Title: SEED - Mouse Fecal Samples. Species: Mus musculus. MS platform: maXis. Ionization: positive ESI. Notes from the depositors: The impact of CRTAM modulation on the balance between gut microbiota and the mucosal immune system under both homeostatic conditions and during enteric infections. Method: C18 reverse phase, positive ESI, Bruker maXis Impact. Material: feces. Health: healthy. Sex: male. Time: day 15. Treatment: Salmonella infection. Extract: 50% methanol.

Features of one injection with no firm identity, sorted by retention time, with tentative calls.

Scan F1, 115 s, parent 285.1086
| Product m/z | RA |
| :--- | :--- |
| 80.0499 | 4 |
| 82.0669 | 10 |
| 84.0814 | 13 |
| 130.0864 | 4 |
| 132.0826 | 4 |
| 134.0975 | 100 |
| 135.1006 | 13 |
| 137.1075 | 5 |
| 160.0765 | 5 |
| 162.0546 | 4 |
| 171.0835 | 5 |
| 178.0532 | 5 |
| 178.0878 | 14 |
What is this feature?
Tentative formulas, best first: C12H17N2O6+ (68% of fragment height). Top candidate: [M+H]+ of C12H16N2O6. If C12H17N2O6+: main product ions: 178.0878 C10H12NO2+, 162.0546 C9H8NO2+, 160.0765 C10H10NO+, 137.1075 C8H13N2+, 134.0975 C9H12N+, 130.0864 C6H12NO2+, 84.0814 C5H10N+, 80.0499 C5H6N+. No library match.

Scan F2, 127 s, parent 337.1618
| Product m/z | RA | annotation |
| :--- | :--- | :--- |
| 120.0808 | 11 | C8H10N+ |
| 124.0824 | 7 |  |
| 129.0983 | 6 |  |
| 146.0621 | 13 |  |
| 164.0719 | 13 | C9H10NO2+ |
| 166.0861 | 6 | C9H12NO2+ |
| 213.1184 | 6 |  |
| 234.1248 | 100 | C12H16N3O2+ |
| 235.1263 | 21 |  |
| 273.0850 | 5 |  |
Annotation?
Best ion formula, uncertain: C14H21N6O4+. Another ion of the same compound would help confirm this.

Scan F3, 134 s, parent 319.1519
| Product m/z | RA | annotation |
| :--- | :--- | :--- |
| 70.0657 | 7 | C4H8N+ |
| 132.0452 | 6 | C8H6NO+ |
| 150.0559 | 10 | C8H8NO2+ |
| 231.0777 | 39 | C12H11N2O3+ (C2H8N4 lost) |
| 233.1395 | 12 | C12H17N4O+ (C2H2N2O2 lost) |
| 257.1056 | 9 | C13H13N4O2+ (CH6N2O lost) |
| 259.1197 | 35 | C13H15N4O2+ (CH4N2O lost) |
| 260.1220 | 8 |  |
| 277.1299 | 100 | C13H17N4O3+ (CH2N2 lost) |
| 278.1328 | 19 |  |
| 284.1152 | 28 | C14H14N5O2+ (H2O + NH3 lost) |
| 285.1167 | 6 |  |
| 302.1255 | 28 | C14H16N5O3+ (NH3 lost) |
| 319.1504 | 12 | C14H19N6O3+ (precursor) |
Identity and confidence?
Best ion formula, uncertain: C14H19N6O3+.

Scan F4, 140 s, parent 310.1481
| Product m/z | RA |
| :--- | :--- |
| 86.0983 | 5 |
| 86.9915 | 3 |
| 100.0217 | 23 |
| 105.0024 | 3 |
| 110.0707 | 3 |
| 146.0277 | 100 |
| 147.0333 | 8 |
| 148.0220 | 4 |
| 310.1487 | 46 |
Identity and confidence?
Tentative formulas, best first: C16H24NO3S+ (62% of fragment height). Top candidate: [M+H]+ of C16H23NO3S. If C16H24NO3S+: fragments: 146.0277 C5H8NO2S+, 100.0217 C4H6NS+. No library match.

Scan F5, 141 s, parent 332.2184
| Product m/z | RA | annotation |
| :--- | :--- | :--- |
| 84.0807 | 8 | C5H10N+ |
| 101.0715 | 15 | C4H9N2O+ |
| 110.0728 | 9 |  |
| 120.0810 | 11 | C8H10N+ |
| 121.0839 | 8 |  |
| 128.1083 | 22 | C7H14NO+ |
| 129.1047 | 7 |  |
| 137.0306 | 7 |  |
| 146.0583 | 10 |  |
| 149.0193 | 7 | C3H5N2O5+ |
| 173.1293 | 100 | C8H17N2O2+ |
| 187.1451 | 9 | C9H19N2O2+ |
| 188.0703 | 12 |  |
| 231.1099 | 7 |  |
Annotation?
Ion C15H30N3O5+, likely [M+H]+ of C15H29N3O5; structure open.
Ranked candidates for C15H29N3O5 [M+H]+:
- Thr-Val-Ile, CCC(C)C(NC(=O)C(NC(=O)C(N)C(C)O)C(C)C)C(=O)O, p=0.19
- Thr-Val-Leu, CC(C)CC(NC(=O)C(NC(=O)C(N)C(C)O)C(C)C)C(=O)O, p=0.17
- something else, p=0.64

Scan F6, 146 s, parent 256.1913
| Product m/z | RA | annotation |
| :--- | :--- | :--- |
| 94.0662 | 11 | C6H8N+ |
| 122.0962 | 6 | C8H12N+ |
| 189.0577 | 7 |  |
| 201.0561 | 7 |  |
| 205.0509 | 9 |  |
| 220.1705 | 55 | C14H22NO+ (2 H2O lost) |
| 221.1751 | 9 |  |
| 225.0933 | 8 |  |
| 227.0736 | 8 |  |
| 229.0509 | 25 |  |
| 238.1806 | 63 | C14H24NO2+ (H2O lost) |
| 239.1846 | 9 |  |
| 243.0660 | 7 |  |
| 256.1909 | 100 | C14H26NO3+ (precursor) |
What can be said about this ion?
Ion C14H26NO3+, likely [M+H]+ of C14H25NO3; structure open.

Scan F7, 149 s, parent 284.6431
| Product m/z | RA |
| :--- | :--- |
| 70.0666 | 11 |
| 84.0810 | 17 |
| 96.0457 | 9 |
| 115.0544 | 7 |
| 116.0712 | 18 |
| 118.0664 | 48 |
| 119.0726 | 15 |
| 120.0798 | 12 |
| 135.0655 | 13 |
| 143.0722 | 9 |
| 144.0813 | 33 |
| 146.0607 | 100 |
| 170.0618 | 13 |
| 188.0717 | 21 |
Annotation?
Low-mass fragments fit 84.0810 C5H10N+. Possible markers: 84.0810 (lysine or pipecolate immonium). Formula: undetermined. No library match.

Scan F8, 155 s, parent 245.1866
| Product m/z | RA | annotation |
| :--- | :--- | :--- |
| 86.0971 | 100 | C5H12N+ |
| 114.0693 | 5 |  |
| 131.0499 | 21 | C9H7O+ |
| 132.1012 | 5 |  |
| 147.0438 | 4 |  |
| 151.0856 | 4 |  |
| 169.1238 | 4 |  |
| 175.0411 | 5 |  |
| 183.1200 | 6 |  |
| 184.0079 | 7 |  |
| 187.0983 | 5 |  |
| 189.0531 | 5 |  |
| 227.0841 | 15 |  |
| 241.1443 | 4 |  |
What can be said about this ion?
[M+H]+ of C12H24N2O3; a weak lead is Leucylleucine, CC(C)CC(N)C(=O)NC(CC(C)C)C(=O)O or something close to it.
Ranked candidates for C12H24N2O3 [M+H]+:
- Leucylleucine, CC(C)CC(N)C(=O)NC(CC(C)C)C(=O)O, p=0.23
- H-Leu-Ile-OH, CCC(C)C(NC(=O)C(N)CC(C)C)C(=O)O, p=0.07
- 2-[[(2S)-2-amino-4-methylpentanoyl]amino]hexanoic acid, CCCCC(NC(=O)C(N)CC(C)C)C(=O)O, p=0.05
- H-Ile-Leu-OH, CCC(C)C(N)C(=O)NC(CC(C)C)C(=O)O, p=0.03
- something else, p=0.62

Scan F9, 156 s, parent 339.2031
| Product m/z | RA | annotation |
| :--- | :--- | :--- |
| 110.0713 | 9 | C5H8N3+ |
| 136.0738 | 8 |  |
| 167.0704 | 100 | C9H11O3+ |
| 168.0757 | 8 |  |
| 209.0811 | 24 | C11H13O4+ |
| 246.0460 | 10 |  |
| 247.1812 | 11 | C15H23N2O+ (CH4N2O3 lost) |
| 265.1900 | 8 |  |
| 280.1553 | 18 | C15H22NO4+ (CH5N3 lost) |
| 292.2046 | 17 |  |
| 296.1622 | 9 | C14H22N3O4+ (C2H5N lost) |
| 322.1388 | 12 |  |
| 324.1785 | 8 |  |
| 339.2052 | 15 | C16H27N4O4+ (precursor) |
Which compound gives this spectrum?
Ion C16H27N4O4+, likely [M+H]+ of C16H26N4O4; structure open.

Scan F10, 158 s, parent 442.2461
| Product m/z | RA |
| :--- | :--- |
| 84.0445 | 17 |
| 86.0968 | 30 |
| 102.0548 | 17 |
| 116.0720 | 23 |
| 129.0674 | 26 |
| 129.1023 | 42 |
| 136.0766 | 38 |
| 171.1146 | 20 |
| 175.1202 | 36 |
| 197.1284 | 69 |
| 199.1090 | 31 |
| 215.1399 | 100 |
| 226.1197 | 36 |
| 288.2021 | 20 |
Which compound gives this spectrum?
Low-mass fragments fit 136.0766 C8H10NO+, 116.0720 C5H10NO2+, 102.0548 C4H8NO2+, 86.0968 C5H12N+, 84.0445 C4H6NO+. Possible markers: 136.0766 (tyrosine immonium), 86.0968 (leucine or isoleucine immonium), 84.0445 (glutamate or glutamine fragment). Formula: undetermined. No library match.

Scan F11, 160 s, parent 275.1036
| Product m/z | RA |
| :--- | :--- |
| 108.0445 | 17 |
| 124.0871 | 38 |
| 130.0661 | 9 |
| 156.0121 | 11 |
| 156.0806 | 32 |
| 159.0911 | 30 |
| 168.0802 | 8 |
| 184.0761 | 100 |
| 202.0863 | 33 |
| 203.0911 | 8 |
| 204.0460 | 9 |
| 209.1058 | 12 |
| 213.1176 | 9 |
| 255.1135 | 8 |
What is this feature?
Low-mass fragments fit 130.0661 C9H8N+, 124.0871 C6H10N3+. Formula: undetermined. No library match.

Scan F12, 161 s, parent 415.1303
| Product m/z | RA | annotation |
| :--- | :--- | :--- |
| 84.0818 | 12 | C5H10N+ |
| 132.0479 | 11 | C5H10NOS+ |
| 142.0874 | 25 | C7H12NO2+ |
| 159.0599 | 52 | C6H11N2OS+ |
| 175.0549 | 17 |  |
| 184.0961 | 20 |  |
| 215.0853 | 16 |  |
| 261.1277 | 40 |  |
| 307.1210 | 12 |  |
| 313.1306 | 9 | C14H22N2O4P+ |
| 317.1532 | 100 | C14H25N2O4S+ (H3PO4 lost) |
| 318.1547 | 12 |  |
| 325.1346 | 19 |  |
| 343.1447 | 17 |  |
Best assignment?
[M+H]+ of C14H27N2O8PS; best candidate, uncertain: CCC(=O)SCCNC(=O)CCNC(=O)C(O)C(C)(C)COP(=O)(O)O.
Ranked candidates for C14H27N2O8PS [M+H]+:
- CCC(=O)SCCNC(=O)CCNC(=O)C(O)C(C)(C)COP(=O)(O)O, p=0.70
- something else, p=0.30

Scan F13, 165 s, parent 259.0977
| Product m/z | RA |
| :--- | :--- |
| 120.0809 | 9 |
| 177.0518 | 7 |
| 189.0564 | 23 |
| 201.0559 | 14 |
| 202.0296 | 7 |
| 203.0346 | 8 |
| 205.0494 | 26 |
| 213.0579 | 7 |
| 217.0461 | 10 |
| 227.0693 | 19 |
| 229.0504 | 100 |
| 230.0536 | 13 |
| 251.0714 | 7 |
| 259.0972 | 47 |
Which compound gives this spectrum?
Tentative formulas, best first: C15H15O4+ (49% of fragment height). Top candidate: [M+H]+ of C15H14O4. If C15H15O4+: fragments: 229.0504 C13H9O4+, 205.0494 C11H9O4+, 203.0346 C11H7O4+, 201.0559 C12H9O3+, 189.0564 C11H9O3+. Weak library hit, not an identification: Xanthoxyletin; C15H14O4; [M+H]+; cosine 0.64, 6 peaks.

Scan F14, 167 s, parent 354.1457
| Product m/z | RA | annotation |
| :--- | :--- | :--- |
| 130.0656 | 79 | C9H8N+ |
| 134.0614 | 34 | C8H8NO+ |
| 136.0768 | 28 | C8H10NO+ |
| 150.0557 | 100 | C8H8NO2+ |
| 152.0715 | 92 | C8H10NO2+ |
| 159.1133 | 54 |  |
| 163.0872 | 45 | C9H11N2O+ |
| 207.0783 | 24 | C10H11N2O3+ |
| 225.0875 | 46 | C10H13N2O4+ |
| 249.1027 | 36 | C16H13N2O+ |
| 267.1134 | 18 | C16H15N2O2+ (C3H5NO2 lost) |
| 275.1180 | 24 | C18H15N2O+ (CH5NO3 lost) |
| 281.1291 | 29 | C17H17N2O2+ (C2H3NO2 lost) |
| 293.1283 | 22 | C18H17N2O2+ (CH3NO2 lost) |
Annotation?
Ion C19H20N3O4+, likely [M+H]+ of C19H19N3O4; structure open.
Ranked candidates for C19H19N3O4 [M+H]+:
- Cc1ncc(CO)c(C2NC(C(=O)O)Cc3c2[nH]c2ccccc32)c1O, p=0.46
- Cc1ncc(CO)c(C=NC(Cc2c[nH]c3ccccc23)C(=O)O)c1O, p=0.09
- O=C(O)C1=CC(=CC=NC(Cc2c[nH]c3ccccc23)C(=O)O)CCN1, p=0.03
- something else, p=0.42

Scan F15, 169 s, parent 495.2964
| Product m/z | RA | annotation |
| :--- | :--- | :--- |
| 100.0760 | 3 | C5H10NO+ |
| 112.1126 | 5 | C7H14N+ |
| 129.1398 | 4 | C7H17N2+ |
| 155.1185 | 9 | C8H15N2O+ |
| 213.0925 | 3 | C14H13O2+ |
| 225.0925 | 6 | C15H13O2+ |
| 350.1747 | 4 |  |
| 421.2122 | 9 | C25H29N2O4+ (C3H10N2 lost) |
| 452.2547 | 9 | C26H34N3O4+ (C2H5N lost) |
| 466.2701 | 29 | C27H36N3O4+ (CH3N lost) |
| 467.2738 | 10 |  |
| 478.2696 | 12 | C28H36N3O4+ (NH3 lost) |
| 479.2735 | 3 |  |
| 495.2966 | 100 | C28H39N4O4+ (precursor) |
What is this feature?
Ion C28H39N4O4+, likely [M+H]+ of C28H38N4O4; structure open. Class: Macrolactams.
Ranked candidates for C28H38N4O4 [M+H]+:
- O=C1CC2NCCCNCCCCN(CCCN1)C(=O)CCc1ccc(O)c(c1)Oc1ccc2cc1 (in silico), p=0.17
- something else, p=0.83
